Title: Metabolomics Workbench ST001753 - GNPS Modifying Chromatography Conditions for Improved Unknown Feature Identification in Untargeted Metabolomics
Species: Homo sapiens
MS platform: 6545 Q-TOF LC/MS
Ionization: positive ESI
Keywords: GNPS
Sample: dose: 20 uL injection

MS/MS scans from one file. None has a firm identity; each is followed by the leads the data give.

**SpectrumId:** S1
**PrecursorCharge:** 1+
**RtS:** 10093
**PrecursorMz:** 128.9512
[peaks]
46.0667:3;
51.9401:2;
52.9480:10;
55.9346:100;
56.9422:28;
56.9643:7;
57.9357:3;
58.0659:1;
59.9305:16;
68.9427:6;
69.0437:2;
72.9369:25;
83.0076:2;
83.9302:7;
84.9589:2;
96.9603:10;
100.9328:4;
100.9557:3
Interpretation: Likely inorganic or metal-containing ion. Confidence 0.80.

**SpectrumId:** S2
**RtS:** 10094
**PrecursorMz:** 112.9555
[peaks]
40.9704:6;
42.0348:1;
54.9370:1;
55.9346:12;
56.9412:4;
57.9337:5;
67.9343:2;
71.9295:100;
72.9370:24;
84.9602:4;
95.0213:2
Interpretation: Likely inorganic or metal-containing ion. Confidence 0.80.

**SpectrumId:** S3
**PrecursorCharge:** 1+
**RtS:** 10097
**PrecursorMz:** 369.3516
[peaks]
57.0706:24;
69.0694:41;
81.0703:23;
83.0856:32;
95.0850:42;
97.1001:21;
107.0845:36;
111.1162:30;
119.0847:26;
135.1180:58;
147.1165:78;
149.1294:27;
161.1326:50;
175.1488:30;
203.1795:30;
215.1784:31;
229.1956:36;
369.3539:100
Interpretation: Small ions: 161.1326 C12H17+, 147.1165 C11H15+, 111.1162 C8H15+, 95.0850 C7H11+, 83.0856 C6H11+, 81.0703 C6H9+, 69.0694 C5H9+. No confident formula. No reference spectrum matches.

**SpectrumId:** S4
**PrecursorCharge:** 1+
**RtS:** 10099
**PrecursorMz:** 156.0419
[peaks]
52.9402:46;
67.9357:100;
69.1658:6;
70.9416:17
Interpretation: Tentative composition C3H11NO4P+. Much of the strong signal is not assigned to this ion.

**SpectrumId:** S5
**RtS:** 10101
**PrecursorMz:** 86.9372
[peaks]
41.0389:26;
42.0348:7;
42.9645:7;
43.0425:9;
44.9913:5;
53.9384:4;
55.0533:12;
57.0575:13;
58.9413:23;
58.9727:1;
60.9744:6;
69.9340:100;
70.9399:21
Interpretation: Neutral losses: CO to 58.9413. No confident formula. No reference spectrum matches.

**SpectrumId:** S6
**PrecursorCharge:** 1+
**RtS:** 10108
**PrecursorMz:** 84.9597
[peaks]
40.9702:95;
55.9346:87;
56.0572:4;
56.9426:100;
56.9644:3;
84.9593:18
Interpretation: Likely inorganic or metal-containing ion. Confidence 0.80.

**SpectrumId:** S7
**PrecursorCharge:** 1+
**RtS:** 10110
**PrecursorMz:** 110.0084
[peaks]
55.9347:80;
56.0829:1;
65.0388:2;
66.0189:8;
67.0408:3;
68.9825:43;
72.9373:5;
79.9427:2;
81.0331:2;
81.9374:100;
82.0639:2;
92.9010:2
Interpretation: Likely inorganic or metal-containing ion. Confidence 0.80.

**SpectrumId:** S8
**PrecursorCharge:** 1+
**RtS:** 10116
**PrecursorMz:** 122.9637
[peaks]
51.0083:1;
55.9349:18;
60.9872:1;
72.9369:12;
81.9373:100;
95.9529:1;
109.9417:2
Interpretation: Likely inorganic or metal-containing ion. Confidence 0.80.

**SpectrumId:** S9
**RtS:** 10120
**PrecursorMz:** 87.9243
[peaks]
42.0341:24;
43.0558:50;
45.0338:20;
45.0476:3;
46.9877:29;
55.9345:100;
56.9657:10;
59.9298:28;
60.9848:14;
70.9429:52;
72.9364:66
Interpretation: Likely inorganic or metal-containing ion. Confidence 0.80.

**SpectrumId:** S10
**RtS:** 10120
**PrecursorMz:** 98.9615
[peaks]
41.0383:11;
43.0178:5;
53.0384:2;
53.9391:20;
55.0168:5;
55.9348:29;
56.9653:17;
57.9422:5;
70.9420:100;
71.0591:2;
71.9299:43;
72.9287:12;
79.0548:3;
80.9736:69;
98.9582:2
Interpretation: Likely inorganic or metal-containing ion. Confidence 0.80.

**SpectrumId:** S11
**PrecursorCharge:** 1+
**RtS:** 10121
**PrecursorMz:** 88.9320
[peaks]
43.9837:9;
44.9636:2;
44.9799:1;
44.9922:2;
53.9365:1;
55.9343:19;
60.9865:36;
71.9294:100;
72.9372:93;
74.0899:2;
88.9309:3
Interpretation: Likely inorganic or metal-containing ion. Confidence 0.80.

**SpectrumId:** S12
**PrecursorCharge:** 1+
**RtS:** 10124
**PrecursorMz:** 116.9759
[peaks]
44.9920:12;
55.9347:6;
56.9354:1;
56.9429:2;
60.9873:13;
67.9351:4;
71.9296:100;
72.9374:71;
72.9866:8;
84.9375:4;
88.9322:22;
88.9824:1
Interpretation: Likely inorganic or metal-containing ion. Confidence 0.80.

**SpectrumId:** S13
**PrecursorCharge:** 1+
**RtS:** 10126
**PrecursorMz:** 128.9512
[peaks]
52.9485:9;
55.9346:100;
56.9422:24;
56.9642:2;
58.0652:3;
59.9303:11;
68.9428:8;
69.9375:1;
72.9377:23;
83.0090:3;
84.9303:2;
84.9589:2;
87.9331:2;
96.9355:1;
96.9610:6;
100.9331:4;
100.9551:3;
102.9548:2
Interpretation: Likely inorganic or metal-containing ion. Confidence 0.80.

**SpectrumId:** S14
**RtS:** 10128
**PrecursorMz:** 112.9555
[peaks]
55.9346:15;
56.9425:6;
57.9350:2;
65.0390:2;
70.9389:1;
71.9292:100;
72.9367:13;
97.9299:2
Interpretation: Likely inorganic or metal-containing ion. Confidence 0.80.

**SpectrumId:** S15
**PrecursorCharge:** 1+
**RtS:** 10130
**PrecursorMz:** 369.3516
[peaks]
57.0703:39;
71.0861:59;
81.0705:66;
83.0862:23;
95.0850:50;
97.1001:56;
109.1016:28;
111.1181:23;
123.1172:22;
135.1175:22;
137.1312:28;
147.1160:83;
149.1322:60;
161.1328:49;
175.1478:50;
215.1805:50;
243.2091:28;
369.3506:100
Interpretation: [M+H-2H2O]+ of C27H48O2; a weak lead is 5-beta-cholestan-3-beta,6-beta-diol, CC(C)CCCC(C)C1CCC2C3CC(O)C4CC(O)CCC4(C)C3CCC12C or something close to it. Class: Steroids and steroid derivatives. Confidence 0.65.
Possible structures (probability): Cholesterol, CC(C)CCCC(C)C1CCC2C3CC=C4CC(O)CCC4(C)C3CCC12C as [M+H-H2O]+: 0.30 | 5-beta-cholestan-3-beta,6-beta-diol, CC(C)CCCC(C)C1CCC2C3CC(O)C4CC(O)CCC4(C)C3CCC12C as [M+H-2H2O]+: 0.05 | not listed: 0.65
Assigned peaks: m/z 57.0703 C4H9+ | m/z 71.0861 C5H11+ | m/z 81.0705 C6H9+ | m/z 83.0862 C6H11+ | m/z 95.0850 C7H11+ | m/z 97.1001 C7H13+ | m/z 109.1016 C8H13+ | m/z 123.1172 C9H15+ | m/z 135.1175 C10H15+ | m/z 147.1160 C11H15+ | m/z 149.1322 C11H17+ | m/z 161.1328 C12H17+ | m/z 175.1478 C13H19+ | m/z 369.3506 precursor

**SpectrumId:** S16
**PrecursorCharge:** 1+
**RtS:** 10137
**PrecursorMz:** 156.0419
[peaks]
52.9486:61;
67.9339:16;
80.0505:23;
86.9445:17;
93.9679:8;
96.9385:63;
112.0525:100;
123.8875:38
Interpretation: Composition C3H11NO4P+; not identified further. Much of the strong signal is not assigned to this ion.

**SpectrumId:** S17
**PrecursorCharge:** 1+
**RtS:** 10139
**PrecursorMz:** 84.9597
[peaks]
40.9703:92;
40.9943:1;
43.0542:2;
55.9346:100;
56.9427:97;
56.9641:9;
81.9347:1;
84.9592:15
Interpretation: Likely inorganic or metal-containing ion. Confidence 0.80.

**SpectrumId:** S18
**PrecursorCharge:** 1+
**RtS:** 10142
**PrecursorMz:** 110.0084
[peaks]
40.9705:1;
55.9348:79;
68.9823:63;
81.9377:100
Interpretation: Likely inorganic or metal-containing ion. Confidence 0.80.

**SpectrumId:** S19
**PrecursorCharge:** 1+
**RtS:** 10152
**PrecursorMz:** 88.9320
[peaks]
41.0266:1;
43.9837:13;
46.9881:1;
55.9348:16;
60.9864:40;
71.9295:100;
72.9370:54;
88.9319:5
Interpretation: Likely inorganic or metal-containing ion. Confidence 0.80.

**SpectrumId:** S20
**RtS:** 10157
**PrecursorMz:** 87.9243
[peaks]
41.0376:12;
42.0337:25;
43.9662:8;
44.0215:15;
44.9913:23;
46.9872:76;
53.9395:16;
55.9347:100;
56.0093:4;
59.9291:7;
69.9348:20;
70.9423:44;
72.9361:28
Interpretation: Likely inorganic or metal-containing ion. Confidence 0.80.

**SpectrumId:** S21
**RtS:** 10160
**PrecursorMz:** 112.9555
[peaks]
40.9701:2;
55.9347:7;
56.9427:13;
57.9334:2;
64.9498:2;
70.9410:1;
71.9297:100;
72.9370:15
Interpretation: Likely inorganic or metal-containing ion. Confidence 0.80.

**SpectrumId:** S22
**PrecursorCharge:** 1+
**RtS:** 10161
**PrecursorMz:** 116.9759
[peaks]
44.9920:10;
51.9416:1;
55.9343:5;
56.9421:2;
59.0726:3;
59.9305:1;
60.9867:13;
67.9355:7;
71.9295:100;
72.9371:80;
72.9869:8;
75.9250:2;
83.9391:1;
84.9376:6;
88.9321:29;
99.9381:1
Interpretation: Likely inorganic or metal-containing ion. Confidence 0.80.

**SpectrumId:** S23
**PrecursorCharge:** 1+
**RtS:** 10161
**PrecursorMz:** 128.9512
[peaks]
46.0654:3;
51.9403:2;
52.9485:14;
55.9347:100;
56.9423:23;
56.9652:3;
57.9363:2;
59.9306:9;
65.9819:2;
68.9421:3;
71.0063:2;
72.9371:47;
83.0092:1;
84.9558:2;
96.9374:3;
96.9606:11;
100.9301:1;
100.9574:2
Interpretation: Likely inorganic or metal-containing ion. Confidence 0.80.

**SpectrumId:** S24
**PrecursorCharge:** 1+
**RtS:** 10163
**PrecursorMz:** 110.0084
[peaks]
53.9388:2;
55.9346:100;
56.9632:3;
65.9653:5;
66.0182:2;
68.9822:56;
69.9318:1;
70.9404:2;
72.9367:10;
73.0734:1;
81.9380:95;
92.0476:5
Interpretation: Likely inorganic or metal-containing ion. Confidence 0.80.

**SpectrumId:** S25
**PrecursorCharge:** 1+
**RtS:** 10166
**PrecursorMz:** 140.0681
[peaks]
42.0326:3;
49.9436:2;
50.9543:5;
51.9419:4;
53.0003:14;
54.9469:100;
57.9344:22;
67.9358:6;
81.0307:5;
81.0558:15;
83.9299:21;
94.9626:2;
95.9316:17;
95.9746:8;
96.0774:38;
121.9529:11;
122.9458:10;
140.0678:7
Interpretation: Tentative composition C5H11NNaO2+. This spectrum alone may not be enough to confirm it. Much of the strong signal is not assigned to this ion.
